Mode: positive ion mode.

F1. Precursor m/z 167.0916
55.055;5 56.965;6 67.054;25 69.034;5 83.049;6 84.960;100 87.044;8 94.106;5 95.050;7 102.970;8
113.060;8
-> C6H15O5+; most likely C6H14O5 as [M+H]+. No structure assigned. Some main peaks are unassigned, so the spectrum may be mixed. RT = 1.4 min

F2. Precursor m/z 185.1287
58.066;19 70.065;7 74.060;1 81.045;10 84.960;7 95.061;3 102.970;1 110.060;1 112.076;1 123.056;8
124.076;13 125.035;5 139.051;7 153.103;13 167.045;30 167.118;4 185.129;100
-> C9H17N2O2+; most likely C9H16N2O2 as [M+H]+. No structure assigned. Confidence 0.77. RT = 1.5 min.
Assigned peaks: 185.129 = precursor; 167.118 = C9H15N2O+ (loss of H2O); 153.103 = C8H13N2O+ (loss of CH4O); 124.076 = C7H10NO+ (loss of C2H7NO); 123.056 = C6H7N2O+ (loss of C3H10O); 112.076 = C6H10NO+ (loss of C3H7NO); 110.060 = C6H8NO+ (loss of C3H9NO); 95.061 = C5H7N2+ (loss of C4H10O2); 81.045 = C4H5N2+; 74.060 = C3H8NO+; 70.065 = C4H8N+; 58.066 = C3H8N+

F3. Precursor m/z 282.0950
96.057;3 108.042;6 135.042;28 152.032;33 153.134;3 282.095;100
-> Ranked ion formulas (unconfirmed): C11H17NNaO6+ (90% of fragment height). RT = 5.7 min

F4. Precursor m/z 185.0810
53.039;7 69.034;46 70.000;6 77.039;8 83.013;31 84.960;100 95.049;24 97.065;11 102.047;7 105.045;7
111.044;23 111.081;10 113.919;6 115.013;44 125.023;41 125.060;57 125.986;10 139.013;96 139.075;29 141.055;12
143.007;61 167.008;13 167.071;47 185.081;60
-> Composition C9H13O4+; not identified further. Confidence 0.99. RT = 6.8 min.
Ranked candidates for C9H12O4 [M+H]+: 6-[(2R)-1-hydroxypropan-2-yl]-4-methoxypyran-2-one, COc1cc(C(C)CO)oc(=O)c1 0.21; Xylapyrone F, COc1cc(CCCO)oc(=O)c1 0.12; other 0.67
Assigned peaks: 185.081 = precursor; 167.071 = C9H11O3+ (loss of H2O); 141.055 = C7H9O3+ (loss of C2H4O); 139.075 = C8H11O2+ (loss of CH2O2); 125.060 = C7H9O2+ (loss of C2H4O2); 125.023 = C6H5O3+ (loss of C3H8O); 111.081 = C7H11O+ (loss of C2H2O3); 111.044 = C6H7O2+ (loss of C3H6O2); 97.065 = C6H9O+ (loss of C3H4O3); 95.049 = C6H7O+ (loss of C3H6O3); 83.013 = C4H3O2+; 77.039 = C6H5+; 69.034 = C4H5O+; 53.039 = C4H5+

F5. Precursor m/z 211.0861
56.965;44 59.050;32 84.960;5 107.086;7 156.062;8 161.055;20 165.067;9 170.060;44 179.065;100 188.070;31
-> Low-mass fragments fit 107.086 C8H11+, 59.050 C3H7O+. RT = 7.2 min

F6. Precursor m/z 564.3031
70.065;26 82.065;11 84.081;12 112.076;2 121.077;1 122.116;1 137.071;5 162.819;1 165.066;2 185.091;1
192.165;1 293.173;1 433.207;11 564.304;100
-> Low-mass fragments fit 137.071 C7H9N2O+, 121.077 C7H9N2+, 112.076 C6H10NO+, 84.081 C5H10N+, 82.065 C5H8N+, 70.065 C4H8N+. Often a marker: 84.081 (lysine or pipecolate immonium), 70.065 (proline immonium); isomers are possible. RT = 13.6 min

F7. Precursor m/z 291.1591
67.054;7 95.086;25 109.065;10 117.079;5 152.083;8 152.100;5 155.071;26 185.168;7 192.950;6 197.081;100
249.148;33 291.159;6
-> C17H23O4+; most likely C17H22O4 as [M+H]+. No structure assigned. Class: Pyrans. Confidence 0.78. RT = 16.2 min.
Assigned peaks: 291.159 = precursor; 249.148 = C15H21O3+ (loss of C2H2O); 197.081 = C10H13O4+ (loss of C7H10); 155.071 = C8H11O3+; 109.065 = C7H9O+; 95.086 = C7H11+; 67.054 = C5H7+

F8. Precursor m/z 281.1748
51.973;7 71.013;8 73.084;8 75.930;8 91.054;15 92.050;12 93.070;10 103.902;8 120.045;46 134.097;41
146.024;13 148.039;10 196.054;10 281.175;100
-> Low-mass fragments fit 134.097 C9H12N+, 93.070 C7H9+, 92.050 C6H6N+, 91.054 C7H7+, 71.013 C3H3O2+. Often a marker: 91.054 (benzyl or tropylium); isomers are possible. RT = 16.3 min

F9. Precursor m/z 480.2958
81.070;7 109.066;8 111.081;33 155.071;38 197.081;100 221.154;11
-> Ranked ion formulas (unconfirmed): C26H42NO7+ (91% of fragment height). Assuming C26H42NO7+: peaks explained: 221.154 C14H21O2+, 197.081 C10H13O4+, 155.071 C8H11O3+, 111.081 C7H11O+, 109.066 C7H9O+, 81.070 C6H9+. RT = 16.7 min

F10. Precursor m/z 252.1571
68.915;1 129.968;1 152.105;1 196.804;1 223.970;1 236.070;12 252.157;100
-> Best ion formula, uncertain: C12H23NNaO3+. RT = 16.9 min

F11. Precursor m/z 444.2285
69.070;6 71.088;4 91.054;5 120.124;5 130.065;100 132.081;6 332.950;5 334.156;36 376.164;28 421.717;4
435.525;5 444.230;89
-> [M+H]+ of C27H29N3O3; probably Puberulin, C=CC(C)(C)C12CC3C(=O)NC(Cc4ccccc4)C(=O)N3C1N(C(C)=O)c1ccccc12 or a near isomer. Class: Indoles and derivatives. Confidence 0.74. RT = 17.3 min.
Ranked candidates for C27H29N3O3 [M+H]+: Puberulin, C=CC(C)(C)C12CC3C(=O)NC(Cc4ccccc4)C(=O)N3C1N(C(C)=O)c1ccccc12 0.74; other 0.26
Assigned peaks: 444.230 = precursor; 334.156 = C20H20N3O2+; 132.081 = C9H10N+; 130.065 = C9H8N+; 91.054 = C7H7+; 69.070 = C5H9+

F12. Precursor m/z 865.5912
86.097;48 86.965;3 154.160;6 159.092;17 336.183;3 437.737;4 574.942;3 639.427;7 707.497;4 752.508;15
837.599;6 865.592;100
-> Precursor loses CO to 837.599. Low-mass fragments fit 159.092 C10H11N2+, 154.160 C10H20N+, 86.097 C5H12N+. Often a marker: 159.092 (tryptophan immonium), 86.097 (leucine or isoleucine immonium); isomers are possible. RT = 18.2 min

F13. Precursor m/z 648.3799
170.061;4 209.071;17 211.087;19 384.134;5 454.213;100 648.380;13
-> Unknown. RT = 19.6 min

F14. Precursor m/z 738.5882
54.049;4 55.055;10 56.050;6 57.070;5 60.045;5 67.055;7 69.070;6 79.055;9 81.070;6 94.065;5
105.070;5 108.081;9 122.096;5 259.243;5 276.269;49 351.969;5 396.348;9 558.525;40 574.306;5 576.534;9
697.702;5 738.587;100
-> A weak lead: HexCer 37:3;O2, C43H79NO8, [M+H]+. Confidence 0.52. RT = 20.7 min.
Assigned peaks: 738.587 = precursor; 576.534 = C37H70NO3+; 558.525 = C37H68NO2+; 396.348 = C24H46NO3+; 276.269 = C19H34N+; 259.243 = C19H31+; 122.096 = C8H12N+; 108.081 = C7H10N+; 105.070 = C8H9+; 94.065 = C6H8N+; 81.070 = C6H9+; 79.055 = C6H7+; 69.070 = C5H9+; 67.055 = C5H7+; 60.045 = C2H6NO+; 57.070 = C4H9+; 56.050 = C3H6N+; 55.055 = C4H7+

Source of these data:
Source: Camellia sinensis
Instrument: Thermo Q-Exactive Focus
Study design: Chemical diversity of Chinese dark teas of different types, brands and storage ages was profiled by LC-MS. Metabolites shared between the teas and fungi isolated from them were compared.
Material: dark tea leaves
Data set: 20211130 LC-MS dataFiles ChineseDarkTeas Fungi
